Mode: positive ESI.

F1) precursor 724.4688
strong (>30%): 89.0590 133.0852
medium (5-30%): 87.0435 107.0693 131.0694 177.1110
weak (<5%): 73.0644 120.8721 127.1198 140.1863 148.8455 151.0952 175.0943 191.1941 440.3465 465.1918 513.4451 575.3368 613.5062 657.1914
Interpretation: Tentative composition C32H70NO16+. Confidence 0.59. tR 4.4 min.
Structure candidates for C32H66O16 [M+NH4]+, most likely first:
- OCCOCCOCCOCCOCCOCCOCCOCCCCOCCOCCOCCOCCOCCOCCOCCO (in silico), p=0.11
- CCOCCOCCOCCOCCOCCOCCOCCOCCOCCOCCOCCOCCOCCOCCOCCO, p=0.04
- none of these, p=0.85
Fragment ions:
- m/z 177.1110 C8H17O4+
- m/z 133.0852 C6H13O3+
- m/z 131.0694 C6H11O3+
- m/z 107.0693 C4H11O3+
- m/z 89.0590 C4H9O2+
- m/z 87.0435 C4H7O2+

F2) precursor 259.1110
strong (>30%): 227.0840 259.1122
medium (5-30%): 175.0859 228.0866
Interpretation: Tentatively COC(=O)CCCCC1SCC2NC(=O)NC21 (C11H18N2O3S, [M+H]+). Confidence 0.59. tR 4.4 min.
Structure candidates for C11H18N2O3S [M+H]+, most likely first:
- COC(=O)CCCCC1SCC2NC(=O)NC21, p=0.59
- none of these, p=0.41
Fragment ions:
- m/z 259.1122 C11H19N2O3S+ (precursor)
- m/z 227.0840 C10H15N2O2S+
- m/z 175.0859 C10H11N2O+

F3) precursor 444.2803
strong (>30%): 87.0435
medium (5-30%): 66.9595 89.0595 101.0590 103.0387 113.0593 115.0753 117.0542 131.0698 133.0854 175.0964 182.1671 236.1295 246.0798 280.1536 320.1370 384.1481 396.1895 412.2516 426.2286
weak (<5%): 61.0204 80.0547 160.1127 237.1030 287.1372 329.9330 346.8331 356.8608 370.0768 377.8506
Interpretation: Likely formula C19H38O10 ([M+NH4]+, ion C19H42NO10+). Confidence 0.85. tR 4.4 min.
Fragment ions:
- m/z 412.2516 C18H38NO9+
- m/z 175.0964 C8H15O4+
- m/z 133.0854 C6H13O3+
- m/z 131.0698 C6H11O3+
- m/z 117.0542 C5H9O3+
- m/z 115.0753 C6H11O2+
- m/z 113.0593 C6H9O2+
- m/z 103.0387 C4H7O3+
- m/z 101.0590 C5H9O2+
- m/z 89.0595 C4H9O2+
- m/z 87.0435 C4H7O2+

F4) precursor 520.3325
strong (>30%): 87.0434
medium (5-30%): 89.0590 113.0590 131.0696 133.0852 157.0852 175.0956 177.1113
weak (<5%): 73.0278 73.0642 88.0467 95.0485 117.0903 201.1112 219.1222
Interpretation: Likely undecaethylene glycol, OCCOCCOCCOCCOCCOCCOCCOCCOCCOCCOCCO (C22H46O12, [M+NH4]+). Likely class: Organooxygen compounds. Confidence 0.71. tR 4.5 min.
Structure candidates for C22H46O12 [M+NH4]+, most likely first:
- undecaethylene glycol, OCCOCCOCCOCCOCCOCCOCCOCCOCCOCCOCCO, p=0.71
- none of these, p=0.29
Fragment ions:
- m/z 177.1113 C8H17O4+ (*CCOCCOCCOCCO)
- m/z 175.0956 C8H15O4+
- m/z 157.0852 C8H13O3+
- m/z 133.0852 C6H13O3+ (*CCOCCOCCO)
- m/z 131.0696 C6H11O3+
- m/z 117.0903 C6H13O2+
- m/z 113.0590 C6H9O2+
- m/z 89.0590 C4H9O2+ (*CCOCCO)
- m/z 87.0434 C4H7O2+
- m/z 73.0278 C3H5O2+

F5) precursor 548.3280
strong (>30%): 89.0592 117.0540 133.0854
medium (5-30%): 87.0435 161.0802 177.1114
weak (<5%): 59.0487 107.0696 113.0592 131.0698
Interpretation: Likely COC(=O)COCCOCCOCCOCCOCCOCCOCCOCCOCCOCCO (C23H46O13, [M+NH4]+). Likely class: Carboxylic acids and derivatives. Confidence 0.73. tR 4.5 min.
Structure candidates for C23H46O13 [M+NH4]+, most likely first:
- COC(=O)COCCOCCOCCOCCOCCOCCOCCOCCOCCOCCO, p=0.73
- O=C(O)CCOCCOCCOCCOCCOCCOCCOCCOCCOCCOCCO, p=0.04
- none of these, p=0.23
Fragment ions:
- m/z 177.1114 C8H17O4+ (*CCOCCOCCOCCO)
- m/z 161.0802 C7H13O4+
- m/z 133.0854 C6H13O3+ (*CCOCCOCCO)
- m/z 117.0540 C5H9O3+
- m/z 89.0592 C4H9O2+ (*CCOCCO)
- m/z 87.0435 C4H7O2+

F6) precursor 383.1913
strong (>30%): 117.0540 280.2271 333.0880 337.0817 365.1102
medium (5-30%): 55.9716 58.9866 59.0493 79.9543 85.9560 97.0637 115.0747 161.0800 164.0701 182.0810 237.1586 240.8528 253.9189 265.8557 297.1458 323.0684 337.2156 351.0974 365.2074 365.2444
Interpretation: Tentative composition C16H31O10+. tR 4.5 min.

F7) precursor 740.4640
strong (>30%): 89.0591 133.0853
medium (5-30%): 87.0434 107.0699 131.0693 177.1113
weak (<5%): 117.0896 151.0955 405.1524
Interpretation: Likely HO-PEG16-OH, OCCOCCOCCOCCOCCOCCOCCOCCOCCOCCOCCOCCOCCOCCOCCOCCO (C32H66O17, [M+NH4]+). Likely class: Organooxygen compounds. Confidence 0.83. tR 4.5 min.
Structure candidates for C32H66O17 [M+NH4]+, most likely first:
- HO-PEG16-OH, OCCOCCOCCOCCOCCOCCOCCOCCOCCOCCOCCOCCOCCOCCOCCOCCO, p=0.83
- none of these, p=0.17
Fragment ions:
- m/z 177.1113 C8H17O4+ (*CCOCCOCCOCCO)
- m/z 133.0853 C6H13O3+ (*CCOCCOCCO)
- m/z 131.0693 C6H11O3+
- m/z 107.0699 C4H11O3+ (*OCCOCCO)
- m/z 89.0591 C4H9O2+ (*CCOCCO)
- m/z 87.0434 C4H7O2+

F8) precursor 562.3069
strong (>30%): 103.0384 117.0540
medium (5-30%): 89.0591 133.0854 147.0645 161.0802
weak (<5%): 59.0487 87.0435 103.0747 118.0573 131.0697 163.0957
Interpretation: Tentatively COC(=O)COCCOCCOCCOCCOCCOCCOCCOCCOCCOCC(=O)O (C23H44O14, [M+NH4]+). Confidence 0.63. tR 4.5 min.
Structure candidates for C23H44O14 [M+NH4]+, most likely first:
- COC(=O)COCCOCCOCCOCCOCCOCCOCCOCCOCCOCC(=O)O, p=0.63
- none of these, p=0.37
Fragment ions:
- m/z 161.0802 C7H13O4+
- m/z 147.0645 C6H11O4+
- m/z 133.0854 C6H13O3+
- m/z 117.0540 C5H9O3+
- m/z 103.0747 C5H11O2+
- m/z 103.0384 C4H7O3+
- m/z 89.0591 C4H9O2+
- m/z 87.0435 C4H7O2+
- m/z 59.0487 C3H7O+

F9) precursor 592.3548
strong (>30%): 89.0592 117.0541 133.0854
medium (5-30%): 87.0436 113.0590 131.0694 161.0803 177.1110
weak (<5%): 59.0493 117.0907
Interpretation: Likely COC(=O)COCCOCCOCCOCCOCCOCCOCCOCCOCCOCCOCCO (C25H50O14, [M+NH4]+). Likely class: Carboxylic acids and derivatives. Confidence 0.73. tR 4.6 min.
Structure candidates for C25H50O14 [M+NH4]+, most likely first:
- COC(=O)COCCOCCOCCOCCOCCOCCOCCOCCOCCOCCOCCO, p=0.73
- none of these, p=0.27
Fragment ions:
- m/z 177.1110 C8H17O4+ (*CCOCCOCCOCCO)
- m/z 161.0803 C7H13O4+
- m/z 133.0854 C6H13O3+ (*CCOCCOCCO)
- m/z 131.0694 C6H11O3+
- m/z 117.0541 C5H9O3+
- m/z 113.0590 C6H9O2+
- m/z 89.0592 C4H9O2+ (*CCOCCO)
- m/z 87.0436 C4H7O2+
- m/z 59.0493 C3H7O+

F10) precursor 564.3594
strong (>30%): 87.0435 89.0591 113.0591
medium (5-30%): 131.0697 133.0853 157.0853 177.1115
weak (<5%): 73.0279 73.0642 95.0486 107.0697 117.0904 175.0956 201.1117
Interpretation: Likely dodecaethylene glycol, OCCOCCOCCOCCOCCOCCOCCOCCOCCOCCOCCOCCO (C24H50O13, [M+NH4]+). Confidence 0.86. tR 4.6 min.
Structure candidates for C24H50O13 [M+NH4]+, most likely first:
- dodecaethylene glycol, OCCOCCOCCOCCOCCOCCOCCOCCOCCOCCOCCOCCO, p=0.86
- none of these, p=0.14
Fragment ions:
- m/z 177.1115 C8H17O4+ (*CCOCCOCCOCCO)
- m/z 175.0956 C8H15O4+
- m/z 157.0853 C8H13O3+
- m/z 133.0853 C6H13O3+ (*CCOCCOCCO)
- m/z 131.0697 C6H11O3+
- m/z 117.0904 C6H13O2+
- m/z 113.0591 C6H9O2+
- m/z 95.0486 C6H7O+
- m/z 89.0591 C4H9O2+ (*CCOCCO)
- m/z 87.0435 C4H7O2+
- m/z 73.0279 C3H5O2+

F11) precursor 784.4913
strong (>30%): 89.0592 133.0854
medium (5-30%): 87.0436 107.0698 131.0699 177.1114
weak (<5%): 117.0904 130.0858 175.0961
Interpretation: Likely HO-PEG17-OH, OCCOCCOCCOCCOCCOCCOCCOCCOCCOCCOCCOCCOCCOCCOCCOCCOCCO (C34H70O18, [M+NH4]+). Likely class: Organooxygen compounds. Confidence 0.87. tR 4.6 min.
Structure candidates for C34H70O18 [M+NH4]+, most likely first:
- HO-PEG17-OH, OCCOCCOCCOCCOCCOCCOCCOCCOCCOCCOCCOCCOCCOCCOCCOCCOCCO, p=0.87
- none of these, p=0.13
Fragment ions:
- m/z 177.1114 C8H17O4+ (*CCOCCOCCOCCO)
- m/z 133.0854 C6H13O3+ (*CCOCCOCCO)
- m/z 131.0699 C6H11O3+
- m/z 107.0698 C4H11O3+ (*OCCOCCO)
- m/z 89.0592 C4H9O2+ (*CCOCCO)
- m/z 87.0436 C4H7O2+

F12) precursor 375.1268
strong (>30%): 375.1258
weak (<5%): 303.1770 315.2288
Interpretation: Composition C14H24NaO10+; not identified further. Another ion of the same compound would help confirm this. tR 4.7 min.

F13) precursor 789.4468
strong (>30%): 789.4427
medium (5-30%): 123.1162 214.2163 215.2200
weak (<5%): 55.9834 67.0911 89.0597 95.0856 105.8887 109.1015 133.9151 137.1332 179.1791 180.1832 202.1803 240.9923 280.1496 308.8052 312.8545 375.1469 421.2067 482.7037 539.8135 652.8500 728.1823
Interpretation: Tentative composition C34H70NaO18+. A better scan would help confirm this. tR 4.7 min.

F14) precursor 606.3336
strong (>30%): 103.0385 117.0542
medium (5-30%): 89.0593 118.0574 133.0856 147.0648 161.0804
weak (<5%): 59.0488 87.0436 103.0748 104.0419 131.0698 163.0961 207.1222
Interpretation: Likely COC(=O)COCCOCCOCCOCCOCCOCCOCCOCCOCCOCCOCC(=O)O (C25H48O15, [M+NH4]+). Likely class: Carboxylic acids and derivatives. Confidence 0.71. tR 4.7 min.
Structure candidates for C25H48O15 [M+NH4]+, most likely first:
- COC(=O)COCCOCCOCCOCCOCCOCCOCCOCCOCCOCCOCC(=O)O, p=0.71
- none of these, p=0.29
Fragment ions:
- m/z 161.0804 C7H13O4+ (*CCOCCOCC(=O)OC)
- m/z 147.0648 C6H11O4+
- m/z 133.0856 C6H13O3+
- m/z 117.0542 C5H9O3+ (*CCOCC(=O)OC)
- m/z 103.0748 C5H11O2+
- m/z 103.0385 C4H7O3+
- m/z 89.0593 C4H9O2+
- m/z 87.0436 C4H7O2+
- m/z 59.0488 C3H7O+

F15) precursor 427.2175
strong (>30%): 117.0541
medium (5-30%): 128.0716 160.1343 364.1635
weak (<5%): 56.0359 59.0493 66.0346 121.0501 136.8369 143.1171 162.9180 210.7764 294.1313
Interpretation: Likely formula C18H34O11 ([M+H]+, ion C18H35O11+). A better scan would help confirm this. Confidence 0.72. tR 4.7 min.
Structure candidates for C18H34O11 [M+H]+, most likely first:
- O=C(O)CCOCCOCCOCCOCCOCCOCCOCCC(=O)O, p=0.11
- COC(=O)COCCOCCOCCOCCOCCOCCOCC(=O)OC, p=0.08
- none of these, p=0.81
Fragment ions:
- m/z 117.0541 C5H9O3+
- m/z 59.0493 C3H7O+

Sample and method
Source given for the study: environmental samples
Instrument: LTQ Orbitrap Elite
Site: Tijuana River
Material: seawater or river water
Extract: PPL solid-phase extraction
Setting: river water (Tijuana River)
Method: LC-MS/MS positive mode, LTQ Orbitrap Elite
Latitude and longitude as deposited: 32.55 N, 117.08 W
Project: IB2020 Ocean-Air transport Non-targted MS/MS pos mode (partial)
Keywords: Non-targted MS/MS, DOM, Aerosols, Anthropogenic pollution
